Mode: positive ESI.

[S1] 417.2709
{70.0659, 164} (C4H8N+),{72.0815, 803} (C4H10N+),{84.0814, 115} (C5H10N+),{86.0971, 500} (C5H12N+),{101.0714, 60} (C4H9N2O+),{110.0717, 101} (C5H8N3+),{116.0710, 164} (C5H10NO2+),{129.1025, 87} (C6H13N2O+),{130.0865, 71} (C6H12NO2+),{132.1022, 63} (C6H14NO2+),{147.1130, 56} (C6H15N2O2+),{173.1287, 1000} (C8H17N2O2+),{201.1237, 927} (C9H17N2O3+),{217.1550, 587} (C10H21N2O3+)
Call: Likely formula C19H36N4O6 ([M+H]+, ion C19H37N4O6+). Retention 8.6 min.

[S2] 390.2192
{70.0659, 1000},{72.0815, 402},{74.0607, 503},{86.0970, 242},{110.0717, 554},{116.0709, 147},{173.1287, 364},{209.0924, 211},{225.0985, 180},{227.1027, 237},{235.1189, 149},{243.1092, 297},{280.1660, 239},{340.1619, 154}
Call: By mass alone: 116.0709 C5H10NO2+, 110.0717 C5H8N3+, 86.0970 C5H12N+, 74.0607 C3H8NO+, 72.0815 C4H10N+, 70.0659 C4H8N+. Retention 8.6 min.

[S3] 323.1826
{60.0565, 1000},{70.0660, 71} (C4H8N+),{72.0816, 54} (C4H10N+),{84.0815, 98} (C5H10N+),{86.0971, 70} (C5H12N+),{116.0710, 50} (C5H10NO2+),{127.0869, 425} (C6H11N2O+ (C8H12N4O2 lost)),{219.0771, 47} (C11H11N2O3+ (C3H12N4 lost)),{238.1554, 81} (C12H20N3O2+ (C2H3N3O lost)),{264.1348, 389} (C13H18N3O3+ (CH5N3 lost))
Call: Best ion formula, uncertain: C14H23N6O3+. Retention 8.6 min.

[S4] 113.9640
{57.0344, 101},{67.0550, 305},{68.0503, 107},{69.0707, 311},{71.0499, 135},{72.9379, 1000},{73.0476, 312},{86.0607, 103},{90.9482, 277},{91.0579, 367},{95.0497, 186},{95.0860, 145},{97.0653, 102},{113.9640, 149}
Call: Unassigned. Retention 8.6 min.

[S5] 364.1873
{70.0659, 1000} (C4H8N+),{84.0451, 419} (C4H6NO+),{84.0814, 251} (C5H10N+),{86.0970, 598} (C5H12N+),{102.0555, 111} (C4H8NO2+),{114.0666, 296} (C4H8N3O+),{116.0710, 187} (C5H10NO2+),{120.0811, 169} (C8H10N+),{129.1025, 585} (C6H13N2O+),{195.0768, 91} (C9H11N2O3+ (C9H15NO2 lost)),{199.1081, 88} (C9H15N2O3+ (C9H11NO2 lost)),{217.1186, 438} (C9H17N2O4+ (C9H9NO lost)),{221.1288, 108} (C12H17N2O2+ (C6H9NO3 lost)),{229.1549, 532} (C11H21N2O3+ (C7H5NO2 lost))
Call: Likely formula C18H25N3O5 ([M+H]+, ion C18H26N3O5+). This scan alone may not settle the call. Retention 8.6 min.
Structure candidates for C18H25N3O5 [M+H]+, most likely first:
Thr-Phe-Pro, CC(O)C(N)C(=O)NC(Cc1ccccc1)C(=O)N1CCCC1C(=O)O, p=0.33
Pro-Thr-Phe, CC(O)C(NC(=O)C1CCCN1)C(=O)NC(Cc1ccccc1)C(=O)O, p=0.03
none of these, p=0.64

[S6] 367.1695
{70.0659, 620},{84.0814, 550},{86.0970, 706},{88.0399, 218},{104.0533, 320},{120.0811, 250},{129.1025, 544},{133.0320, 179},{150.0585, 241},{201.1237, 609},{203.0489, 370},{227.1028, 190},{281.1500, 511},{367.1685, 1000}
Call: By mass alone: 120.0811 C8H10N+, 88.0399 C3H6NO2+, 86.0970 C5H12N+, 84.0814 C5H10N+, 70.0659 C4H8N+. Candidate ion formulas, none certain: C18H27N2O4S+ 0.20. Retention 8.6 min.

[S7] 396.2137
{70.0660, 148} (C4H8N+),{72.0816, 55} (C4H10N+),{74.0608, 45} (C3H8NO+),{84.0815, 111} (C5H10N+),{86.0971, 186} (C5H12N+),{101.0715, 73} (C4H9N2O+),{110.0718, 58} (C5H8N3+),{116.0711, 96} (C5H10NO2+),{136.0760, 48} (C8H10NO+),{156.0772, 49} (C6H10N3O2+),{182.0816, 74} (C9H12NO3+),{187.1444, 1000} (C9H19N2O2+),{215.1394, 120} (C10H19N2O3+ (C9H11NO3 lost)),{396.2137, 169} (C19H30N3O6+ (precursor))
Call: Likely formula C19H29N3O6 ([M+H]+, ion C19H30N3O6+). Class: Polypeptides. Retention 8.6 min.
Structure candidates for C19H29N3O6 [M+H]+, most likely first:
Thr-Leu-Tyr, CC(C)CC(NC(=O)C(N)C(C)O)C(=O)NC(Cc1ccc(O)cc1)C(=O)O, p=0.27
Thr-Ile-Tyr, CCC(C)C(NC(=O)C(N)C(C)O)C(=O)NC(Cc1ccc(O)cc1)C(=O)O, p=0.11
none of these, p=0.62

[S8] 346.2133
{70.0660, 157} (C4H8N+),{72.0816, 107} (C4H10N+),{74.0608, 102} (C3H8NO+),{84.0815, 113} (C5H10N+),{86.0971, 115} (C5H12N+),{110.0717, 348} (C5H8N3+),{116.0710, 110} (C5H10NO2+),{133.1015, 66} (C10H13+),{137.0964, 77} (C9H13O+),{156.0770, 1000} (C6H10N3O2+ (C13H18O lost)),{173.1289, 80} (C8H17N2O2+ (C11H11NO lost)),{253.1300, 50},{280.1662, 42} (C14H22N3O3+ (C5H6 lost)),{346.2135, 521} (C19H28N3O3+ (precursor))
Call: Likely formula C19H27N3O3 ([M+H]+, ion C19H28N3O3+). Class: Carboxylic acids and derivatives. Retention 8.6 min.

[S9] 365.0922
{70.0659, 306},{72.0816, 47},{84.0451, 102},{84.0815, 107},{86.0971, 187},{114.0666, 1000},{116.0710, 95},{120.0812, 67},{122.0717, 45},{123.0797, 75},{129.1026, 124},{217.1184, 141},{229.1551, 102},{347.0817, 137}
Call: Losses from the precursor: H2O to 347.0817. By mass alone: 120.0812 C8H10N+, 116.0710 C5H10NO2+, 114.0666 C4H8N3O+, 86.0971 C5H12N+, 84.0815 C5H10N+, 84.0451 C4H6NO+, 70.0659 C4H8N+. Candidate ion formulas, none certain: C15H17N4O5S+ 0.46. Retention 8.6 min.

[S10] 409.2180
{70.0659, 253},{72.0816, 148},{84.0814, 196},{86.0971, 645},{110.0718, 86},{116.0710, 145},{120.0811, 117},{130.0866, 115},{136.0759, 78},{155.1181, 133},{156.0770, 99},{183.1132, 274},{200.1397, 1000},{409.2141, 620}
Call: By mass alone: 156.0770 C6H10N3O2+, 120.0811 C8H10N+, 116.0710 C5H10NO2+, 86.0971 C5H12N+, 84.0814 C5H10N+, 72.0816 C4H10N+, 70.0659 C4H8N+. Retention 8.6 min.

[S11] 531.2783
{70.0659, 211} (C4H8N+),{72.0815, 328} (C4H10N+),{86.0971, 648} (C5H12N+),{87.0559, 117} (C3H7N2O+),{118.0866, 288} (C5H12NO2+),{155.1181, 115} (C8H15N2O+),{169.0611, 188} (C7H9N2O3+),{183.1133, 168} (C9H15N2O2+),{186.0876, 505} (C7H12N3O3+),{186.1237, 139} (C8H16N3O2+),{200.1397, 1000} (C9H18N3O2+),{201.1239, 256} (C9H17N2O3+),{228.1345, 282} (C10H18N3O3+),{301.1147, 218} (C11H17N4O6+)
Call: Likely formula C22H38N6O9 ([M+H]+, ion C22H39N6O9+). This scan alone may not settle the call. Retention 8.6 min.

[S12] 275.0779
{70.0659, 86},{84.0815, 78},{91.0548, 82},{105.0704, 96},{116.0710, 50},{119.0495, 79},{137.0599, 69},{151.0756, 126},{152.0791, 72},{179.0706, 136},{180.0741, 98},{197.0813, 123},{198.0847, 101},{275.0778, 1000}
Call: Candidate ion formulas, none certain: C12H11N4O4+ 0.52; C10H16N2O5P+ 0.46. The first would be C12H10N4O4 as [M+H]+. If C12H11N4O4+: assigned ions: 179.0706 C10H11O3+, 151.0756 C9H11O2+, 137.0599 C8H9O2+, 119.0495 C8H7O+, 105.0704 C8H9+, 91.0548 C7H7+. Retention 8.6 min.

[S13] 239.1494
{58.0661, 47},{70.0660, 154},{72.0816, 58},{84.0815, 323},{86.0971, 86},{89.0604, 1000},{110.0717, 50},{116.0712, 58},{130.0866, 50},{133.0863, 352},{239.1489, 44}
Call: By mass alone: 116.0712 C5H10NO2+, 89.0604 C4H9O2+, 86.0971 C5H12N+, 84.0815 C5H10N+, 72.0816 C4H10N+, 70.0660 C4H8N+. Retention 8.7 min.

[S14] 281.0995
{120.0658, 138} (C4H10NO3+ (C6H3N5O lost)),{136.0619, 1000},{162.0411, 763} (C6H4N5O+ (C4H9NO3 lost)),{281.0997, 66} (C10H13N6O4+ (precursor))
Call: [M+H]+ of C10H12N6O4; best candidate, uncertain: 3-hydroxy-2-(7H-purin-6-ylcarbamoylamino)butanoic acid, CC(O)C(NC(=O)Nc1ncnc2nc[nH]c12)C(=O)O. Retention 8.7 min.
Structure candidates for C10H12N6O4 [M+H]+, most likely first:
3-hydroxy-2-(7H-purin-6-ylcarbamoylamino)butanoic acid, CC(O)C(NC(=O)Nc1ncnc2nc[nH]c12)C(=O)O, p=0.66
none of these, p=0.34

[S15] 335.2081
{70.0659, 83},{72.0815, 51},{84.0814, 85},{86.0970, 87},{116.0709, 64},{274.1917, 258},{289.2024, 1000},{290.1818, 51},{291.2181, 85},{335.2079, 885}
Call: Losses from the precursor: CH2O2 to 289.2024. Candidate ion formulas, none certain: C17H27N4O3+ 0.76. The first would be C17H26N4O3 as [M+H]+. If C17H27N4O3+: assigned ions: 291.2181 C16H27N4O+, 289.2024 C16H25N4O+, 274.1917 C16H24N3O+, 116.0709 C5H10NO2+, 86.0970 C5H12N+, 84.0814 C5H10N+, 72.0815 C4H10N+, 70.0659 C4H8N+. Retention 8.7 min.

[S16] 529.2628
{84.0451, 164} (C4H6NO+),{86.0971, 256} (C5H12N+),{101.0715, 900} (C4H9N2O+),{110.0718, 164} (C5H8N3+),{116.0710, 289} (C5H10NO2+),{156.0770, 419} (C6H10N3O2+),{173.0560, 333} (C6H9N2O4+),{190.0826, 312} (C6H12N3O4+),{224.1034, 145} (C10H14N3O3+),{227.1027, 217} (C10H15N2O4+),{229.1548, 203} (C11H21N2O3+),{283.1045, 314},{301.1148, 1000} (C11H17N4O6+),{358.1976, 163} (C16H28N3O6+ (C6H9N3O3 lost))
Call: Best ion formula, uncertain: C22H37N6O9+. Another ion of the same compound would help confirm this. Retention 8.7 min.

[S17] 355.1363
{69.0343, 95} (C4H5O+),{70.0660, 118} (C4H8N+),{74.0608, 344} (C3H8NO+),{81.0342, 193} (C5H5O+),{84.0815, 100} (C5H10N+),{86.0971, 89} (C5H12N+),{99.0446, 123} (C5H7O2+),{132.0658, 346} (C5H10NO3+),{136.0620, 981} (C5H6N5+),{162.0412, 1000},{176.0921, 331} (C7H14NO4+ (C6H5N5O2 lost)),{194.1027, 735} (C7H16NO5+ (C6H3N5O lost)),{221.0560, 799} (C10H9N2O4+ (C3H10N4O2 lost)),{337.1038, 304} (C13H15N5O6+•)
Call: Likely formula C13H18N6O6 ([M+H]+, ion C13H19N6O6+). This scan alone may not settle the call. Retention 8.7 min.

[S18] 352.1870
{70.0660, 197} (C4H8N+),{72.0816, 84} (C4H10N+),{84.0815, 227} (C5H10N+),{86.0971, 460} (C5H12N+),{110.0718, 66} (C5H8N3+),{116.0711, 126} (C5H10NO2+),{120.0812, 88} (C8H10N+),{130.0867, 61} (C6H12NO2+),{136.0760, 304} (C8H10NO+),{143.1181, 1000} (C7H15N2O+),{165.0549, 234} (C9H9O3+ (C8H17N3O2 lost)),{171.1131, 124} (C8H15N2O2+ (C9H11NO3 lost)),{182.0816, 345} (C9H12NO3+ (C8H14N2O2 lost)),{193.0977, 128} (C10H13N2O2+ (C7H13NO3 lost))
Call: Tentatively Gly-Ile-Tyr, CCC(C)C(NC(=O)CN)C(=O)NC(Cc1ccc(O)cc1)C(=O)O or a related isomer (C17H25N3O5, [M+H]+). Retention 8.7 min.
Structure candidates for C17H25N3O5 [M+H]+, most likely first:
Gly-Leu-Tyr, CC(C)CC(NC(=O)CN)C(=O)NC(Cc1ccc(O)cc1)C(=O)O, p=0.20
Gly-Ile-Tyr, CCC(C)C(NC(=O)CN)C(=O)NC(Cc1ccc(O)cc1)C(=O)O, p=0.12
none of these, p=0.68

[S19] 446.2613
{70.0660, 546} (C4H8N+),{72.0816, 447} (C4H10N+),{74.0608, 177} (C3H8NO+),{84.0815, 259} (C5H10N+),{86.0971, 623} (C5H12N+),{87.0560, 235} (C3H7N2O+),{101.0715, 167} (C4H9N2O+),{116.0710, 216} (C5H10NO2+),{173.0924, 167} (C7H13N2O3+),{187.1445, 1000} (C9H19N2O2+),{198.0763, 290} (C9H12NO4+),{215.1033, 444} (C9H15N2O4+),{215.1389, 302},{232.1295, 230} (C9H18N3O4+)
Call: Likely formula C19H35N5O7 ([M+H]+, ion C19H36N5O7+). Retention 8.7 min.

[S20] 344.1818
{70.0660, 210} (C4H8N+),{72.0816, 322} (C4H10N+),{84.0815, 114} (C5H10N+),{86.0971, 233} (C5H12N+),{116.0710, 1000} (C5H10NO2+),{129.1026, 42} (C6H13N2O+),{130.0866, 57} (C6H12NO2+),{201.1238, 395} (C9H17N2O3+ (C6H9NO3 lost)),{215.1395, 56} (C10H19N2O3+ (C5H7NO3 lost)),{229.1189, 117} (C10H17N2O4+ (C5H9NO2 lost)),{229.1545, 73} (C11H21N2O3+ (C4H5NO3 lost)),{344.1831, 62} (C15H26N3O6+ (precursor))
Call: Tentatively Asp-Leu-Pro, CC(C)CC(NC(=O)C(N)CC(=O)O)C(=O)N1CCCC1C(=O)O or a related isomer (C15H25N3O6, [M+H]+). Class: Carboxylic acids and derivatives. Retention 8.7 min.
Structure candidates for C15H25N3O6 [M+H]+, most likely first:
Asp-Ile-Pro, CCC(C)C(NC(=O)C(N)CC(=O)O)C(=O)N1CCCC1C(=O)O, p=0.06
Asp-Leu-Pro, CC(C)CC(NC(=O)C(N)CC(=O)O)C(=O)N1CCCC1C(=O)O, p=0.04
none of these, p=0.90

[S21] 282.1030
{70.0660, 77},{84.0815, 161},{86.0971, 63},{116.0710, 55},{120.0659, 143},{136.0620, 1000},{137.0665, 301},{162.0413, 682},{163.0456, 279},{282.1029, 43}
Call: [M+H]+ of C10H12N6O4; best candidate, uncertain: 3-hydroxy-2-(7H-purin-6-ylcarbamoylamino)butanoic acid, CC(O)C(NC(=O)Nc1ncnc2nc[nH]c12)C(=O)O. What was isolated is the M+1 isotope of that ion. Retention 8.7 min.

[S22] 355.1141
{69.0343, 118} (C4H5O+),{70.0659, 99} (C4H8N+),{74.0608, 354} (C3H8NO+),{81.0342, 220} (C5H5O+),{84.0814, 103} (C5H10N+),{86.0971, 91} (C5H12N+),{99.0446, 149} (C5H7O2+),{132.0658, 355} (C5H10NO3+),{136.0619, 1000} (C4H10NO4+),{162.0412, 973} (C5H8NO5+ (C10H11NO3 lost)),{176.0920, 335} (C7H14NO4+ (C8H5NO4 lost)),{194.1026, 790},{221.0558, 916} (C10H9N2O4+ (C5H10O4 lost)),{337.1036, 356} (C15H17N2O7+ (H2O lost))
Call: Likely formula C15H18N2O8 ([M+H]+, ion C15H19N2O8+). This scan alone may not settle the call. Retention 8.7 min.

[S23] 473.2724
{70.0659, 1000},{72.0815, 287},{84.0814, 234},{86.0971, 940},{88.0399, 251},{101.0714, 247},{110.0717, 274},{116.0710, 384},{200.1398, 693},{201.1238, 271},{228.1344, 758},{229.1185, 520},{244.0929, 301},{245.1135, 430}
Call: By mass alone: 116.0710 C5H10NO2+, 110.0717 C5H8N3+, 101.0714 C4H9N2O+, 88.0399 C3H6NO2+, 86.0971 C5H12N+, 84.0814 C5H10N+, 72.0815 C4H10N+, 70.0659 C4H8N+. Candidate ion formulas, none certain: C20H37N6O7+ 0.11. Retention 8.7 min.

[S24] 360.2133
{70.0659, 1000} (C4H8N+),{72.0815, 621} (C4H10N+),{84.0814, 275} (C5H10N+),{86.0970, 736} (C5H12N+),{116.0709, 388} (C5H10NO2+),{120.0811, 295} (C8H10N+),{201.1237, 588} (C9H17N2O3+ (C7H13NO3 lost)),{213.1237, 567} (C10H17N2O3+ (C6H13NO3 lost)),{215.1394, 337} (C10H19N2O3+ (C6H11NO3 lost)),{217.1343, 489} (C13H17N2O+ (C3H13NO5 lost)),{229.1184, 383} (C10H17N2O4+ (C6H13NO2 lost)),{243.1343, 317} (C11H19N2O4+ (C5H11NO2 lost)),{247.1111, 346},{332.1608, 203}
Call: Likely formula C16H29N3O6 ([M+H]+, ion C16H30N3O6+). This scan alone may not settle the call. Retention 8.7 min.

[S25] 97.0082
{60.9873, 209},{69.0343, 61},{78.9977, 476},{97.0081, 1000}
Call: Losses from the precursor: H2O to 78.9977, 2 H2O to 60.9873. Retention 8.7 min.

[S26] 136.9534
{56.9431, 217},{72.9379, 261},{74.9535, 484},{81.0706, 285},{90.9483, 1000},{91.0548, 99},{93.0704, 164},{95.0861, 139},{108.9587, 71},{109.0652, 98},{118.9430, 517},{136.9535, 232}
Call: Likely inorganic or metal-containing ion. Retention 8.7 min.

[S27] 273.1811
{70.0659, 30} (C4H8N+),{84.0814, 43} (C5H10N+ (C8H15NO4 lost)),{86.0971, 20} (C5H12N+ (C8H13NO4 lost)),{91.0548, 23} (C7H7+ (C6H18N2O4 lost)),{105.0703, 28} (C8H9+ (C5H16N2O4 lost)),{151.0757, 30},{179.0705, 32},{193.1221, 49} (C12H17O2+ (CH8N2O2 lost)),{210.1491, 53} (C12H20NO2+ (CH5NO2 lost)),{211.1311, 72},{219.1495, 106} (C13H19N2O+ (3 H2O lost)),{237.1600, 72} (C13H21N2O2+ (2 H2O lost)),{255.1706, 224} (C13H23N2O3+ (H2O lost)),{273.1810, 1000} (C13H25N2O4+ (precursor))
Call: Likely formula C13H24N2O4 ([M+H]+, ion C13H25N2O4+). Retention 8.7 min.

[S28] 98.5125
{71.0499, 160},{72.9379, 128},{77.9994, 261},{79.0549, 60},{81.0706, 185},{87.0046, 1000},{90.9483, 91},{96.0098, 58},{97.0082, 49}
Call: Not annotated. Retention 8.7 min.

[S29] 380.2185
{70.0659, 127} (C4H8N+),{72.0816, 83} (C4H10N+),{84.0815, 124} (C5H10N+),{86.0971, 1000} (C5H12N+),{110.0718, 72} (C5H8N3+),{116.0710, 84} (C5H10NO2+),{120.0811, 940} (C8H10N+),{136.0760, 52} (C8H10NO+),{156.0771, 50} (C6H10N3O2+),{215.1393, 54} (C10H19N2O3+ (C9H11NO2 lost)),{233.1653, 894} (C14H21N2O+ (C5H9NO4 lost)),{249.1236, 65} (C13H17N2O3+ (C6H13NO2 lost)),{261.1600, 70} (C15H21N2O2+ (C4H9NO3 lost)),{267.1342, 52} (C13H19N2O4+ (C6H11NO lost))
Call: Tentatively Leu-Phe-Thr, CC(C)CC(N)C(=O)NC(Cc1ccccc1)C(=O)NC(C(=O)O)C(C)O or a related isomer (C19H29N3O5, [M+H]+). Class: Polypeptides. Retention 8.7 min.
Structure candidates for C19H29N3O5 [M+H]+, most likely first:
Ile-Phe-Thr, CCC(C)C(N)C(=O)NC(Cc1ccccc1)C(=O)NC(C(=O)O)C(C)O, p=0.22
Leu-Phe-Thr, CC(C)CC(N)C(=O)NC(Cc1ccccc1)C(=O)NC(C(=O)O)C(C)O, p=0.19
none of these, p=0.59

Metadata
Sample origin: Mus musculus
Instrument: Q-Exactive
Study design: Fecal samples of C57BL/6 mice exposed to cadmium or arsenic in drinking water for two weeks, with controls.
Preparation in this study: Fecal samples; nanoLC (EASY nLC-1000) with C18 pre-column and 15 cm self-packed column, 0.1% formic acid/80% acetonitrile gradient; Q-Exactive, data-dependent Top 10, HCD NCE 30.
Medium: drinking water
Method: nanoLC Q-Exactive positive DDA
Time: 2 weeks exposure
Material: feces
Strain: C57BL/6
Title: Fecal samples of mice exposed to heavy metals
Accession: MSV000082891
